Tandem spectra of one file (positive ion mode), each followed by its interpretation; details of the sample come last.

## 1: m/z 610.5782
'81.0700' '5' = C6H9+; '83.0857' '4'; '95.0856' '7' = C7H11+; '97.1012' '5' = C7H13+; '109.1015' '3'; '255.2321' '17' = C16H31O2+; '282.2793' '6' = C18H36NO+; '283.2627' '100' = C18H35O2+; '310.3083' '6' = C20H40NO+; '311.2935' '20' = C20H39O2+; '319.2988' '4' = C22H39O+; '336.3277' '3'; '610.5795' '30' = C38H76NO4+ precursor
ID: Best ion formula, uncertain: C38H76NO4+. Confidence 0.82. It comes off at 6.5 min.
Possible structures for C38H76NO4 [M]+ (probability): 0.36 bis(2-hexadecanoyloxyethyl)-dimethylazanium, CCCCCCCCCCCCCCCC(=O)OCC[N+](C)(C)CCOC(=O)CCCCCCCCCCCCCCC; 0.64 none of these

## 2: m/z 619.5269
'149.0962' '5' = C10H13O+; '163.1121' '4'; '191.1066' '6' = C12H15O2+; '219.1745' '4'; '265.1797' '9' = C16H25O3+; '283.2626' '13' = C18H35O2+; '284.2661' '14'; '517.4615' '100' = C34H61O3+
ID: Best ion formula, uncertain: C39H71O5+. Another ion of the same compound would help confirm this. Confidence 0.64. It comes off at 6.5 min.

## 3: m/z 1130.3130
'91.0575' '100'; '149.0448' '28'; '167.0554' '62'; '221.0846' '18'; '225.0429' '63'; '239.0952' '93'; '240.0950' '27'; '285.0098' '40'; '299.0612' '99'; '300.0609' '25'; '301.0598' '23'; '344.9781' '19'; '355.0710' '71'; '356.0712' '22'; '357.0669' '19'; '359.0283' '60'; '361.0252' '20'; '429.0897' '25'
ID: Reads as siloxane background ion. Confidence 0.95. It comes off at 6.5 min.

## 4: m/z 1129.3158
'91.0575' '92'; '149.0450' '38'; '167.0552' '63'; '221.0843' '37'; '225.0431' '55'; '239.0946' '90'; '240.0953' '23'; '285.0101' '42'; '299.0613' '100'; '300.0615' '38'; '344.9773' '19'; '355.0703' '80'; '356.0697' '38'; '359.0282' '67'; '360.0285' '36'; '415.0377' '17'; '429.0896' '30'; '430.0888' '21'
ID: Reads as siloxane background ion. Confidence 0.95. It comes off at 6.5 min.

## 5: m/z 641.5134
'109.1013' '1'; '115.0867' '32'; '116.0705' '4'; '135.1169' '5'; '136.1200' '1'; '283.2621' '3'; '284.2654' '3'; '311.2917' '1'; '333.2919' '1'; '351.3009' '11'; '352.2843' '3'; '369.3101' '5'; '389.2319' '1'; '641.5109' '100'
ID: Best ion formula, uncertain: C39H70NaO5+. Another ion of the same compound would help confirm this. It comes off at 6.5 min.

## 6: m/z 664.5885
'89.0598' '5'; '133.0860' '4'; '149.0961' '5' = C10H13O+; '191.1069' '6' = C12H15O2+; '254.2849' '3'; '265.1793' '6' = C16H25O3+; '275.1630' '4' = C17H23O3+; '283.2631' '7' = C18H35O2+; '284.2653' '5'; '309.2782' '33' = C20H37O2+; '311.2937' '40' = C20H39O2+; '496.2691' '6'; '517.4615' '100' = C34H61O3+
ID: C41H78NO5+; most likely C41H74O5 as [M+NH4]+. No structure assigned. A better scan would help confirm this. Confidence 0.75. It comes off at 6.6 min.

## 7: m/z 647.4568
'91.0544' '1' = C7H7+; '105.0699' '1' = C8H9+; '133.1015' '1' = C10H13+; '137.0687' '3'; '147.1168' '17' = C11H15+; '161.1327' '3' = C12H17+; '189.1640' '3' = C14H21+; '235.0519' '9'; '291.1139' '15'; '311.2932' '1'; '329.1676' '2'; '347.1771' '15'; '385.2290' '4'; '403.2421' '1' = C24H36O3P+; '441.2339' '1'; '441.2923' '17'; '591.3977' '4' = C38H56O3P+; '647.4581' '100' = C42H64O3P+ precursor
ID: [M+H]+ of C42H63O3P; best candidate, uncertain: Irgafos 168, CC(C)(C)c1ccc(OP(Oc2ccc(C(C)(C)C)cc2C(C)(C)C)Oc2ccc(C(C)(C)C)cc2C(C)(C)C)c(C(C)(C)C)c1. Likely class: Benzene and substituted derivatives. Confidence 0.62. It comes off at 6.6 min.
Possible structures for C42H63O3P [M+H]+ (probability): 0.62 Irgafos 168, CC(C)(C)c1ccc(OP(Oc2ccc(C(C)(C)C)cc2C(C)(C)C)Oc2ccc(C(C)(C)C)cc2C(C)(C)C)c(C(C)(C)C)c1; 0.04 tris(3,5-ditert-butylphenyl) phosphite, CC(C)(C)c1cc(OP(Oc2cc(C(C)(C)C)cc(C(C)(C)C)c2)Oc2cc(C(C)(C)C)cc(C(C)(C)C)c2)cc(C(C)(C)C)c1; 0.34 none of these

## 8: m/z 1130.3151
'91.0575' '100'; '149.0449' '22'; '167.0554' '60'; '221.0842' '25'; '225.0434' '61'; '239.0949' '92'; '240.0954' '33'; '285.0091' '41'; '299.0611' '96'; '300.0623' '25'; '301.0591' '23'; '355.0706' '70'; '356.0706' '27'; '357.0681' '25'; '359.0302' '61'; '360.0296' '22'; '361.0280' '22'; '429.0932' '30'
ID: Reads as siloxane background ion. Confidence 0.95. It comes off at 6.6 min.

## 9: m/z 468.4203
'81.0701' '76' = C6H9+; '84.0809' '37' = C5H10N+; '93.0700' '18' = C7H9+; '95.0856' '42' = C7H11+; '96.0807' '12' = C6H10N+; '100.0758' '14' = C5H10NO+; '107.0855' '25' = C8H11+; '109.1012' '21' = C8H13+; '121.1011' '18' = C9H13+; '123.1171' '12' = C9H15+; '126.0913' '17' = C7H12NO+; '147.1167' '12' = C11H15+; '149.1324' '12' = C11H17+; '152.1434' '31' = C10H18N+; '220.2060' '15' = C15H26N+; '342.3160' '17' = C24H40N+; '410.3781' '27' = C29H48N+; '468.4198' '100' = C32H54NO+ precursor
ID: C32H54NO+; most likely C32H53NO as [M+H]+. No structure assigned. Confidence 0.86. It comes off at 6.6 min.

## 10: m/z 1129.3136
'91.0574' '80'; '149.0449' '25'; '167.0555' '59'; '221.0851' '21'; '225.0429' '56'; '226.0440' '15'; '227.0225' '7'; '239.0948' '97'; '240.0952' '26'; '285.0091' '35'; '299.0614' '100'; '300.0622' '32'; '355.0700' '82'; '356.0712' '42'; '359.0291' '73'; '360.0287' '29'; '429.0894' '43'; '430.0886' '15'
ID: Reads as siloxane background ion. Confidence 0.95. It comes off at 6.7 min.

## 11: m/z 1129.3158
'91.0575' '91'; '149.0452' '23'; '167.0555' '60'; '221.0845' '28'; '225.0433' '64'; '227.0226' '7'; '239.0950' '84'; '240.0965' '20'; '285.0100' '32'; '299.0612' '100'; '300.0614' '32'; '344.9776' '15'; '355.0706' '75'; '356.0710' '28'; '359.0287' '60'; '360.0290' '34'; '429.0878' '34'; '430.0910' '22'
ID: Reads as siloxane background ion. Confidence 0.95. It comes off at 6.7 min.

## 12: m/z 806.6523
'81.0701' '16' = C6H9+; '83.0858' '8' = C6H11+; '85.1015' '6' = C6H13+; '95.0857' '23' = C7H11+; '109.1011' '9' = C8H13+; '123.1170' '3'; '125.0598' '14' = C7H9O2+; '137.0598' '100' = C8H9O2+; '147.1169' '5' = C11H15+; '175.1119' '28' = C12H15O+; '193.1224' '12' = C12H17O2+; '203.1067' '23' = C13H15O2+; '221.1175' '50' = C13H17O3+; '239.1280' '29' = C13H19O4+; '519.3671' '6' = C31H51O6+; '533.3841' '89' = C32H53O6+; '551.5031' '43' = C35H67O4+
ID: C48H88NO8+; most likely C48H84O8 as [M+NH4]+. No structure assigned. Likely class: Glycerolipids. Confidence 0.82. It comes off at 6.7 min.

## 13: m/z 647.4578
'91.0542' '2' = C7H7+; '133.1013' '1' = C10H13+; '137.0687' '1'; '147.1170' '15' = C11H15+; '161.1325' '1' = C12H17+; '189.1639' '3' = C14H21+; '235.0522' '7'; '291.1143' '14'; '329.1686' '2'; '347.1776' '14'; '385.2289' '4'; '403.2400' '1' = C24H36O3P+; '423.2090' '1' = C26H32O3P+; '441.2920' '16'; '591.3954' '4' = C38H56O3P+; '647.4587' '100' = C42H64O3P+ precursor
ID: [M+H]+ of C42H63O3P; best candidate, uncertain: Irgafos 168, CC(C)(C)c1ccc(OP(Oc2ccc(C(C)(C)C)cc2C(C)(C)C)Oc2ccc(C(C)(C)C)cc2C(C)(C)C)c(C(C)(C)C)c1. Confidence 0.62. It comes off at 6.7 min.
Possible structures for C42H63O3P [M+H]+ (probability): 0.62 Irgafos 168, CC(C)(C)c1ccc(OP(Oc2ccc(C(C)(C)C)cc2C(C)(C)C)Oc2ccc(C(C)(C)C)cc2C(C)(C)C)c(C(C)(C)C)c1; 0.04 tris(3,5-ditert-butylphenyl) phosphite, CC(C)(C)c1cc(OP(Oc2cc(C(C)(C)C)cc(C(C)(C)C)c2)Oc2cc(C(C)(C)C)cc(C(C)(C)C)c2)cc(C(C)(C)C)c1; 0.34 none of these

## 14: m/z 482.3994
'79.0545' '8' = C6H7+; '81.0701' '65' = C6H9+; '89.0598' '12'; '93.0701' '18' = C7H9+; '95.0856' '31' = C7H11+; '107.0857' '22' = C8H11+; '108.0808' '9' = C7H10N+; '109.1011' '16' = C8H13+; '119.0856' '7' = C9H11+; '121.1014' '15' = C9H13+; '123.1170' '9' = C9H15+; '133.0864' '4'; '133.1013' '4' = C10H13+; '135.1167' '7' = C10H15+; '138.0910' '18' = C8H12NO+; '149.1328' '17' = C11H17+; '464.3868' '7' = C32H50NO+; '482.3995' '100' = C32H52NO2+ precursor
ID: C32H52NO2+; most likely C32H51NO2 as [M+H]+. No structure assigned. Confidence 0.77. It comes off at 6.7 min.

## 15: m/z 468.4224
'81.0701' '63' = C6H9+; '83.0856' '15' = C6H11+; '84.0812' '26' = C5H10N+; '93.0700' '19' = C7H9+; '95.0857' '34' = C7H11+; '100.0757' '15' = C5H10NO+; '107.0854' '19' = C8H11+; '109.1012' '18' = C8H13+; '119.0857' '12' = C9H11+; '126.0913' '15' = C7H12NO+; '133.1017' '7' = C10H13+; '137.1329' '12' = C10H17+; '149.1326' '12' = C11H17+; '152.1434' '30' = C10H18N+; '220.2063' '19' = C15H26N+; '342.3153' '17' = C24H40N+; '410.3813' '29' = C29H48N+; '468.4174' '100' = C32H54NO+ precursor
ID: C32H54NO+; most likely C32H53NO as [M+H]+. No structure assigned. Confidence 0.85. It comes off at 6.7 min.

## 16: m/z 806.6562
'81.0701' '13' = C6H9+; '83.0858' '7' = C6H11+; '95.0857' '20' = C7H11+; '97.1014' '5' = C7H13+; '109.1012' '7' = C8H13+; '111.0443' '4' = C6H7O2+; '123.1172' '4'; '125.0600' '12' = C7H9O2+; '137.0598' '85' = C8H9O2+; '175.1120' '22' = C12H15O+; '193.1230' '6' = C12H17O2+; '203.1066' '19' = C13H15O2+; '221.1175' '41' = C13H17O3+; '239.1278' '32' = C13H19O4+; '447.3465' '4' = C28H47O4+; '519.3695' '4' = C31H51O6+; '533.3842' '100' = C32H53O6+; '551.5043' '31' = C35H67O4+
ID: C48H88NO8+; most likely C48H84O8 as [M+NH4]+. No structure assigned. Confidence 0.82. It comes off at 6.8 min.

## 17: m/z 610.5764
'95.0856' '3'; '255.2315' '16' = C16H31O2+; '282.2777' '4'; '283.2630' '100' = C18H35O2+; '310.3100' '3'; '311.2939' '18' = C20H39O2+; '610.5784' '37' = C38H76NO4+ precursor
ID: Best ion formula, uncertain: C38H76NO4+. Confidence 0.82. It comes off at 6.8 min.
Possible structures for C38H76NO4 [M]+ (probability): 0.36 bis(2-hexadecanoyloxyethyl)-dimethylazanium, CCCCCCCCCCCCCCCC(=O)OCC[N+](C)(C)CCOC(=O)CCCCCCCCCCCCCCC; 0.64 none of these

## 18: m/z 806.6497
'81.0702' '13' = C6H9+; '83.0860' '6' = C6H11+; '85.1013' '5' = C6H13+; '95.0857' '22' = C7H11+; '97.0651' '3'; '97.1014' '6' = C7H13+; '109.1012' '9' = C8H13+; '123.1171' '5' = C9H15+; '125.0598' '14' = C7H9O2+; '137.0598' '91' = C8H9O2+; '175.1118' '22' = C12H15O+; '193.1224' '7' = C12H17O2+; '203.1071' '18' = C13H15O2+; '221.1176' '52' = C13H17O3+; '239.1280' '31' = C13H19O4+; '519.3656' '6' = C31H51O6+; '533.3841' '100' = C32H53O6+; '551.5040' '38' = C35H67O4+
ID: C48H88NO8+; most likely C48H84O8 as [M+NH4]+. No structure assigned. Likely class: Glycerolipids. Confidence 0.82. It comes off at 6.8 min.

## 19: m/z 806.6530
'81.0702' '11' = C6H9+; '83.0858' '6' = C6H11+; '95.0856' '23' = C7H11+; '97.0651' '4'; '97.1014' '4' = C7H13+; '109.1012' '8' = C8H13+; '111.0442' '4' = C6H7O2+; '123.1171' '5' = C9H15+; '125.0596' '15' = C7H9O2+; '137.0599' '94' = C8H9O2+; '175.1123' '24' = C12H15O+; '193.1225' '5' = C12H17O2+; '203.1067' '21' = C13H15O2+; '221.1176' '50' = C13H17O3+; '239.1278' '34' = C13H19O4+; '519.3705' '7' = C31H51O6+; '533.3839' '100' = C32H53O6+; '551.5042' '41' = C35H67O4+
ID: C48H88NO8+; most likely C48H84O8 as [M+NH4]+. No structure assigned. Confidence 0.82. It comes off at 6.8 min.

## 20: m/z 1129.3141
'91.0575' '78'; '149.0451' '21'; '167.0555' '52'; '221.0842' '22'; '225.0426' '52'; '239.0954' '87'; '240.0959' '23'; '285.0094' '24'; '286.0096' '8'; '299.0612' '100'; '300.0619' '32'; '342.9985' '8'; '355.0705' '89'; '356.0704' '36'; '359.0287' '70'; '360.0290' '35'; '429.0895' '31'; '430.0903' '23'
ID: Reads as siloxane background ion. Confidence 0.95. It comes off at 6.8 min.

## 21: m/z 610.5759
'255.2319' '18' = C16H31O2+; '282.2786' '4'; '283.2631' '100' = C18H35O2+; '310.3113' '5' = C20H40NO+; '311.2939' '21' = C20H39O2+; '610.5789' '34' = C38H76NO4+ precursor
ID: Best ion formula, uncertain: C38H76NO4+. Confidence 0.82. It comes off at 6.9 min.
Possible structures for C38H76NO4 [M]+ (probability): 0.36 bis(2-hexadecanoyloxyethyl)-dimethylazanium, CCCCCCCCCCCCCCCC(=O)OCC[N+](C)(C)CCOC(=O)CCCCCCCCCCCCCCC; 0.64 none of these

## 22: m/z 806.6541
'81.0701' '15' = C6H9+; '83.0857' '10' = C6H11+; '85.1014' '8' = C6H13+; '95.0856' '29' = C7H11+; '97.1012' '3'; '109.1012' '13' = C8H13+; '123.1168' '4'; '125.0599' '16' = C7H9O2+; '137.0598' '100' = C8H9O2+; '175.1124' '24' = C12H15O+; '193.1225' '13' = C12H17O2+; '203.1068' '26' = C13H15O2+; '221.0977' '3'; '221.1178' '55' = C13H17O3+; '239.1279' '36' = C13H19O4+; '519.3629' '3'; '533.3839' '96' = C32H53O6+; '551.5040' '36' = C35H67O4+
ID: C48H88NO8+; most likely C48H84O8 as [M+NH4]+. No structure assigned. Confidence 0.82. It comes off at 6.9 min.

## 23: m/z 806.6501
'81.0701' '13' = C6H9+; '83.0857' '8' = C6H11+; '85.1013' '8' = C6H13+; '95.0856' '28' = C7H11+; '97.1013' '3'; '109.1014' '8' = C8H13+; '123.1168' '6' = C9H15+; '125.0601' '14' = C7H9O2+; '137.0598' '100' = C8H9O2+; '157.1014' '4'; '175.1119' '23' = C12H15O+; '193.1229' '9' = C12H17O2+; '203.1070' '22' = C13H15O2+; '221.1176' '48' = C13H17O3+; '239.1280' '25' = C13H19O4+; '519.3680' '4' = C31H51O6+; '533.3843' '100' = C32H53O6+; '551.5038' '40' = C35H67O4+
ID: C48H88NO8+; most likely C48H84O8 as [M+NH4]+. No structure assigned. Confidence 0.82. It comes off at 6.9 min.

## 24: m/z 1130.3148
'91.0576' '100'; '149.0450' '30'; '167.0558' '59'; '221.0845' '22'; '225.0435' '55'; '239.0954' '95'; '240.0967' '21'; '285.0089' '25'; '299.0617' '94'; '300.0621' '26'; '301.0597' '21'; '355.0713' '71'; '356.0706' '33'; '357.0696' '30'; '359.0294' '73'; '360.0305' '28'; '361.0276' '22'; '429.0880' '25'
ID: Reads as siloxane background ion. Confidence 0.95. It comes off at 6.9 min.

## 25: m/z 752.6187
'85.1015' '4'; '95.0857' '4' = C7H11+; '107.0493' '40' = C7H7O+; '149.0600' '75' = C9H9O2+; '163.1117' '22' = C11H15O+; '205.1225' '100' = C13H17O2+; '219.1748' '69' = C15H23O+; '261.1849' '7' = C17H25O2+; '297.1115' '11' = C18H17O4+; '315.1219' '8' = C18H19O5+; '353.1761' '18' = C22H25O4+; '371.1862' '4' = C22H27O5+; '447.3463' '4'; '752.6156' '6' = C48H82NO5+ precursor
ID: Best ion formula, uncertain: C48H82NO5+. Confidence 0.76. It comes off at 6.9 min.

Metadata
MS platform: Q-Exactive
Study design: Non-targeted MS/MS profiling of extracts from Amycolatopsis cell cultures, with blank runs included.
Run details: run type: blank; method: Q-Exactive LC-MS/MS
Study: Amycolatopsis Extracts
